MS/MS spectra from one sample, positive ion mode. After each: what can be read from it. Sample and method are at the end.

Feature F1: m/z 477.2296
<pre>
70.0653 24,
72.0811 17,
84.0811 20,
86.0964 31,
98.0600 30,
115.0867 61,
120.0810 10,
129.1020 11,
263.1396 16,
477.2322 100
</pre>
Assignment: Fragments with one fitting formula: 129.1020 C6H13N2O+, 120.0810 C8H10N+, 115.0867 C5H11N2O+, 98.0600 C5H8NO+, 86.0964 C5H12N+, 84.0811 C5H10N+, 72.0811 C4H10N+, 70.0653 C4H8N+. RT = 2.5 min

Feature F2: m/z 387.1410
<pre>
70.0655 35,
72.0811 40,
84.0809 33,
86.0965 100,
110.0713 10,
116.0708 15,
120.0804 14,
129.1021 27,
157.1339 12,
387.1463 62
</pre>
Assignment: Fragments with one fitting formula: 157.1339 C8H17N2O+, 129.1021 C6H13N2O+, 120.0804 C8H10N+, 116.0708 C5H10NO2+, 110.0713 C5H8N3+, 86.0965 C5H12N+, 84.0809 C5H10N+, 72.0811 C4H10N+, 70.0655 C4H8N+. Formula candidates: C17H19N6O5+, score 0.46. RT = 2.5 min

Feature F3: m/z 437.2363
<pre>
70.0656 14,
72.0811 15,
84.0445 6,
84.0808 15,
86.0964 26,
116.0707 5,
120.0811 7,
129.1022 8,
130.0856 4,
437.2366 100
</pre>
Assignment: Fragments with one fitting formula: 129.1022 C6H13N2O+, 120.0811 C8H10N+, 116.0707 C5H10NO2+, 86.0964 C5H12N+, 84.0808 C5H10N+, 84.0445 C4H6NO+, 72.0811 C4H10N+, 70.0656 C4H8N+. Formula candidates: C25H33N4OS+, score 0.16. RT = 2.5 min

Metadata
Organism or sample type: Homo sapiens
Acquired on: Q Exactive
Study design: Pilot metabolomics of people with rheumatoid arthritis on a diet intervention. Feces, blood plasma and blood serum were sampled before (day -14), at start (day 0) and after (day +14) the diet.
Sample: treatment: Rox diet; material: feces; time: 14 days before diet; clinical group: rheumatoid arthritis
Study: Pilot Data - Human Rheumatoid arthritis
MassIVE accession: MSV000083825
